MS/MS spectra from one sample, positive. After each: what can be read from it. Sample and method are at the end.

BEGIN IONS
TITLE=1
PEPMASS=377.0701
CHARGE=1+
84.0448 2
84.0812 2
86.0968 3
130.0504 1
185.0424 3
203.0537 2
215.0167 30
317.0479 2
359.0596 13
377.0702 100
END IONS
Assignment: Precursor loses H2O to 359.0596, C6H10O5 to 215.0167. Low-mass fragments fit 86.0968 C5H12N+, 84.0812 C5H10N+, 84.0448 C4H6NO+. Formula: undetermined. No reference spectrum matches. Retention time: 172 s.

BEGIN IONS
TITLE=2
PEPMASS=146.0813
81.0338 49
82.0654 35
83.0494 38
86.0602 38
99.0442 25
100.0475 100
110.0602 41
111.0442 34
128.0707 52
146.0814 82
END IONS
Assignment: Ion formula C6H12NO3+; adduct and structure open. Retention time: 198 s.
Fragment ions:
  81.0338 C5H5O+ (loss of CH7NO2)
  82.0654 C5H8N+ (loss of CH2O2 + H2O)
  83.0494 C5H7O+ (loss of CH5NO2)
  86.0602 C4H8NO+ (loss of C2H4O2)
  99.0442 C5H7O2+ (loss of CH5NO)
  110.0602 C6H8NO+ (loss of 2 H2O)
  111.0442 C6H7O2+ (loss of H2O + NH3)
  128.0707 C6H10NO2+ (loss of H2O)
  146.0814 C6H12NO3+ (precursor)

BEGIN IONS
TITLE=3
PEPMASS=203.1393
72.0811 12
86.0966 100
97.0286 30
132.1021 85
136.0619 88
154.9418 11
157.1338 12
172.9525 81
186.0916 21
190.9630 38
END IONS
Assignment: C9H19N2O3+; most likely C9H18N2O3 as [M+H]+. No structure assigned. Retention time: 209 s.

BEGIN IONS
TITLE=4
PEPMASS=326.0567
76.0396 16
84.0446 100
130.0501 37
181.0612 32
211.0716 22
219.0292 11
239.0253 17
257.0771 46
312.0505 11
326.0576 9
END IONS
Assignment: Low-mass fragments fit 84.0446 C4H6NO+, 76.0396 C2H6NO2+. Commonly read as 84.0446 (glutamate or glutamine fragment), though other structures fit. Formula: undetermined. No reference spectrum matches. Retention time: 218 s.

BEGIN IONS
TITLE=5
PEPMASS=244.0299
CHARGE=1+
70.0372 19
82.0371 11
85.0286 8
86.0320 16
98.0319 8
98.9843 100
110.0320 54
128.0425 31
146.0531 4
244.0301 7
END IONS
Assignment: Ion formula C6H12O8P+; adduct and structure open. The selected precursor is its M+1 isotope peak. Retention time: 257 s.

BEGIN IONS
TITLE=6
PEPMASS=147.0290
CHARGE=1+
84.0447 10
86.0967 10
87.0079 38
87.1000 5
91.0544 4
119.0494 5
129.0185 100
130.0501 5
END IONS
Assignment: Precursor loses H2O to 129.0185, C2H4O2 to 87.0079. Low-mass fragments fit 87.0079 C3H3O3+, 84.0447 C4H6NO+. Formula: undetermined. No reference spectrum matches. Retention time: 284 s.

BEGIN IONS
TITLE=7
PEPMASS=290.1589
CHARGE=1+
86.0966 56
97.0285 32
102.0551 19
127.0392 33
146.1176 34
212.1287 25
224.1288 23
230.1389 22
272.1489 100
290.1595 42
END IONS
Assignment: Ion formula probably C13H24NO6+. Retention time: 363 s.
Candidates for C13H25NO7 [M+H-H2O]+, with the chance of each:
  COC(=O)C(CC(C)C)NCC(=O)C(O)C(O)C(O)CO (in silico): 0.11
  something else: 0.89
Fragment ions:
  86.0966 C5H12N+
  97.0285 C5H5O2+ (loss of C8H19NO4)
  102.0551 C4H8NO2+ (loss of C9H16O4)
  127.0392 C6H7O3+ (loss of C7H17NO3)
  146.1176 C7H16NO2+ (loss of C6H8O4)
  212.1287 C11H18NO3+ (loss of C2H6O3)
  224.1288 C12H18NO3+ (loss of CH6O3)
  230.1389 C11H20NO4+ (loss of C2H4O2)
  272.1489 C13H22NO5+ (loss of H2O)
  290.1595 C13H24NO6+ (precursor)

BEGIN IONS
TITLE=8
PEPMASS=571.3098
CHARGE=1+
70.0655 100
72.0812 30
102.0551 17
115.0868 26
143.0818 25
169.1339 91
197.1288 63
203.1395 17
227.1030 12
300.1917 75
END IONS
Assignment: Low-mass fragments fit 169.1339 C9H17N2O+, 143.0818 C6H11N2O2+, 115.0868 C5H11N2O+, 102.0551 C4H8NO2+, 72.0812 C4H10N+, 70.0655 C4H8N+. Commonly read as 70.0655 (proline immonium), though other structures fit. Formula candidates: C25H43N6O9+ 0.24. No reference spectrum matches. Retention time: 463 s.

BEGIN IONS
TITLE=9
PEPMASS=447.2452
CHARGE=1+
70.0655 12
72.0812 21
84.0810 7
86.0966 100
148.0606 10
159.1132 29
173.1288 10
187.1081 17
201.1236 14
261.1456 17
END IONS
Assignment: Low-mass fragments fit 173.1288 C8H17N2O2+, 159.1132 C7H15N2O2+, 86.0966 C5H12N+, 84.0810 C5H10N+, 72.0812 C4H10N+, 70.0655 C4H8N+. Commonly read as 86.0966 (leucine or isoleucine immonium), though other structures fit. Formula candidates: C19H35N4O8+ 0.23. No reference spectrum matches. Retention time: 471 s.

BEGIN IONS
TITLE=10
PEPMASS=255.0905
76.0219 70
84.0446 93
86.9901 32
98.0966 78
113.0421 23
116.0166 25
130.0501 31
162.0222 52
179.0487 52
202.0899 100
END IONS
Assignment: Low-mass fragments fit 98.0966 C6H12N+, 84.0446 C4H6NO+. Commonly read as 84.0446 (glutamate or glutamine fragment), though other structures fit. Formula: undetermined. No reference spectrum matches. Retention time: 486 s.

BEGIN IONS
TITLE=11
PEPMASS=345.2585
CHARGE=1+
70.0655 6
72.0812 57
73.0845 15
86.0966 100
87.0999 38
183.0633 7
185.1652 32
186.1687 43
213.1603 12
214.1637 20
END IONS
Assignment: Low-mass fragments fit 86.0966 C5H12N+, 72.0812 C4H10N+, 70.0655 C4H8N+. Commonly read as 86.0966 (leucine or isoleucine immonium), though other structures fit. Formula: undetermined. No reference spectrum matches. Retention time: 489 s.

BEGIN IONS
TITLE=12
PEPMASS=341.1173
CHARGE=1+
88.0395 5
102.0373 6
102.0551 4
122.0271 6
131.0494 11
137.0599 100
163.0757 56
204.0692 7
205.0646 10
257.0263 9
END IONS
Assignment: Formula candidates: C15H21N2O5S+ 0.56. If right, neutral C15H20N2O5S, [M+H]+. Assuming C15H21N2O5S+: fragments: 205.0646 C7H13N2O3S+, 204.0692 C8H14NO3S+, 163.0757 C10H11O2+, 137.0599 C8H9O2+, 131.0494 C9H7O+, 122.0271 C3H8NO2S+, 102.0551 C4H8NO2+, 102.0373 C4H8NS+, 88.0395 C3H6NO2+. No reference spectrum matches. Retention time: 533 s.

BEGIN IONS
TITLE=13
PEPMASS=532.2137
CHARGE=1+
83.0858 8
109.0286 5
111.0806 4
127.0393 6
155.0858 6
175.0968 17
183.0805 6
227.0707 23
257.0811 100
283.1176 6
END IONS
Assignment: Low-mass fragments fit 155.0858 C12H11+, 127.0393 C6H7O3+, 83.0858 C6H11+. Formula: undetermined. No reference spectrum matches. Retention time: 537 s.

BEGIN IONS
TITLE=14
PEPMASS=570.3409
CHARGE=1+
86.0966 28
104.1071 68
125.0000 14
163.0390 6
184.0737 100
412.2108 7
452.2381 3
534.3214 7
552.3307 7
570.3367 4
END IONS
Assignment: Tentatively the lipid LPC 18:1;O3 (C26H52NO10P, [M+H]+). Retention time: 541 s.
Fragment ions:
  86.0966 C5H12N+
  104.1071 C5H14NO+
  125.0000 C2H6O4P+
  163.0390 C9H7O3+
  184.0737 C5H15NO4P+
  412.2108 C17H35NO8P+ (loss of C9H18O2)
  534.3214 C26H49NO8P+ (loss of 2 H2O)
  552.3307 C26H51NO9P+ (loss of H2O)
  570.3367 C26H53NO10P+ (precursor)

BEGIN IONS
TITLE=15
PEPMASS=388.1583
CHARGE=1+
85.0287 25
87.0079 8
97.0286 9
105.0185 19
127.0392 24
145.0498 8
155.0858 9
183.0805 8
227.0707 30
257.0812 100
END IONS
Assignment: Formula candidates: C21H26NO4S+ 0.64. If right, neutral C21H25NO4S, [M+H]+. Assuming C21H26NO4S+: main product ions: 257.0812 C15H13O4+, 227.0707 C14H11O3+, 183.0805 C13H11O+, 155.0858 C12H11+, 145.0498 C6H9O4+, 127.0392 C6H7O3+, 105.0185 C3H5O4+, 97.0286 C5H5O2+, 87.0079 C3H3O3+, 85.0287 C4H5O2+. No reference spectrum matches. Retention time: 576 s.

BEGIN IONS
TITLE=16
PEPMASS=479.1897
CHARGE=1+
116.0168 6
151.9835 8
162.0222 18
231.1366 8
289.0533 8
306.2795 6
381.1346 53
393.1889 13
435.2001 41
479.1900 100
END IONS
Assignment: C22H32NaO10+; most likely C22H32O10 as [M+Na]+. No structure assigned. Retention time: 586 s.

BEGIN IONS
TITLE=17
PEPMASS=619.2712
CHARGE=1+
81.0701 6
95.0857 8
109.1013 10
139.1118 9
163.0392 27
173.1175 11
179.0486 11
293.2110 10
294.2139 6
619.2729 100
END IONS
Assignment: Low-mass fragments fit 173.1175 C9H17O3+, 139.1118 C9H15O+, 109.1013 C8H13+, 95.0857 C7H11+, 81.0701 C6H9+. Formula: undetermined. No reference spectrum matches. Retention time: 592 s.

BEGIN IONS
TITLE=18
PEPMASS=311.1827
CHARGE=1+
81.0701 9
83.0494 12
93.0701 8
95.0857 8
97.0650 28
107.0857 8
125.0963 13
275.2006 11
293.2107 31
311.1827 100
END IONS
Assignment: Ion formula probably C15H28NaO5+. Retention time: 602 s.
Fragment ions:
  81.0701 C6H9+
  83.0494 C5H7O+
  93.0701 C7H9+
  95.0857 C7H11+
  97.0650 C6H9O+
  107.0857 C8H11+
  125.0963 C8H13O+ (loss of C7H15NaO4)
  311.1827 C15H28NaO5+ (precursor)

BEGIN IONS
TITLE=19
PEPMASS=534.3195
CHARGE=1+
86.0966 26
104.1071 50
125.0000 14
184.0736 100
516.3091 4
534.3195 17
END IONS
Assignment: Likely the lipid PC 18:2 (C26H48NO8P, [M+H]+). Retention time: 631 s.
Fragment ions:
  86.0966 C5H12N+
  104.1071 C5H14NO+
  125.0000 C2H6O4P+
  184.0736 C5H15NO4P+
  534.3195 C26H49NO8P+ (precursor)

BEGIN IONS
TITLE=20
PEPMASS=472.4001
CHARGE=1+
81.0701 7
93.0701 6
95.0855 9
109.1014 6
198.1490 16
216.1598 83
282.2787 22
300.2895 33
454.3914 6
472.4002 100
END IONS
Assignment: Tentatively the lipid Cer 27:1;O4 (C27H53NO5, [M+H]+). Retention time: 639 s.
Fragment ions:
  81.0701 C6H9+
  93.0701 C7H9+
  95.0855 C7H11+
  109.1014 C8H13+
  198.1490 C11H20NO2+
  216.1598 C11H22NO3+
  282.2787 C18H36NO+ (loss of C9H18O4)
  300.2895 C18H38NO2+ (loss of C9H16O3)
  454.3914 C27H52NO4+ (loss of H2O)
  472.4002 C27H54NO5+ (precursor)

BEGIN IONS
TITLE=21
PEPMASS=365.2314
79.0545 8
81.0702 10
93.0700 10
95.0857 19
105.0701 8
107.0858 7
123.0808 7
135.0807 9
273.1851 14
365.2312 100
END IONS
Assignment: Low-mass fragments fit 135.0807 C9H11O+, 123.0808 C8H11O+, 107.0858 C8H11+, 105.0701 C8H9+, 95.0857 C7H11+, 93.0700 C7H9+, 81.0702 C6H9+, 79.0545 C6H7+. Formula: undetermined. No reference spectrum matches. Retention time: 662 s.

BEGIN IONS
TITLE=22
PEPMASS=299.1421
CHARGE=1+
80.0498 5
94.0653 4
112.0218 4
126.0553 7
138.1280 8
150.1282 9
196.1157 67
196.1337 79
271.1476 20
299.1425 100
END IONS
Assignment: Precursor loses CO to 271.1476. Low-mass fragments fit 150.1282 C10H16N+, 138.1280 C9H16N+, 126.0553 C6H8NO2+, 94.0653 C6H8N+, 80.0498 C5H6N+. Formula candidates: C14H23N2O3S+ 0.49. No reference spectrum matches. Retention time: 676 s.

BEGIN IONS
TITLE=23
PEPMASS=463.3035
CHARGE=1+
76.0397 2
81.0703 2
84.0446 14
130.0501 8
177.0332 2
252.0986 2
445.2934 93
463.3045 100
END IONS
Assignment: C25H44NaO6+; most likely C25H44O6 as [M+Na]+. No structure assigned. A better scan would help confirm this. Retention time: 743 s.
Fragment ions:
  445.2934 C25H42NaO5+ (loss of H2O)
  463.3045 C25H44NaO6+ (precursor)

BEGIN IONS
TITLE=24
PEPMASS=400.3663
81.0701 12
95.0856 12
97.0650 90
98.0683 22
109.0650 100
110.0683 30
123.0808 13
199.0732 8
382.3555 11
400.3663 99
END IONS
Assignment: Precursor loses H2O to 382.3555. Low-mass fragments fit 123.0808 C8H11O+, 109.0650 C7H9O+, 97.0650 C6H9O+, 95.0856 C7H11+, 81.0701 C6H9+. Formula: undetermined. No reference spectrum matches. Retention time: 746 s.

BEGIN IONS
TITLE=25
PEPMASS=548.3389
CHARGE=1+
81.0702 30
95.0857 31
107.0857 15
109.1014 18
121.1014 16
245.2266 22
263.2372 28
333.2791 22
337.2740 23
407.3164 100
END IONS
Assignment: Low-mass fragments fit 121.1014 C9H13+, 109.1014 C8H13+, 107.0857 C8H11+, 95.0857 C7H11+, 81.0702 C6H9+. Formula candidates: C34H46NO5+ 0.33. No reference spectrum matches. Retention time: 787 s.

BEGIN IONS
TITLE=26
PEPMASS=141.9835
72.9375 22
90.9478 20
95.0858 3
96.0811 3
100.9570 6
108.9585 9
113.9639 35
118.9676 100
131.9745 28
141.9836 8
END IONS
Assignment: Reads as inorganic or metal-containing ion. Retention time: 825 s.

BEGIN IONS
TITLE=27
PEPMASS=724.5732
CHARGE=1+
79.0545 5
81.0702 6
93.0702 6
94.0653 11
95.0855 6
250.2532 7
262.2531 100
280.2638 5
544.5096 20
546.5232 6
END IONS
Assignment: Likely the lipid HexCer 36:3;O2 (C42H77NO8, [M+H]+). Retention time: 834 s.
Fragment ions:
  79.0545 C6H7+
  81.0702 C6H9+
  93.0702 C7H9+
  94.0653 C6H8N+
  95.0855 C7H11+
  250.2532 C17H32N+
  262.2531 C18H32N+
  280.2638 C18H34NO+
  544.5096 C36H66NO2+ (loss of C6H12O6)
  546.5232 C36H68NO2+ (loss of C6H10O6)

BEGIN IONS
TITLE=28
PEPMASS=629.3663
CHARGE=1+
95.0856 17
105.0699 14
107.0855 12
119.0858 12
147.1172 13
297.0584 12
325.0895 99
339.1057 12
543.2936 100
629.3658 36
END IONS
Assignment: Low-mass fragments fit 147.1172 C11H15+, 119.0858 C9H11+, 107.0855 C8H11+, 105.0699 C8H9+, 95.0856 C7H11+. Formula: undetermined. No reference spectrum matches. Retention time: 843 s.

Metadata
Study organism: Solanum lycopersicum
Instrument: Q Exactive
Preparation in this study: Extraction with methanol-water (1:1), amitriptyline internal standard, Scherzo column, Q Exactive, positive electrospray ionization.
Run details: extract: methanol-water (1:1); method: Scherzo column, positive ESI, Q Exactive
Title: Tomato Endophyte Positive Mode
Accession: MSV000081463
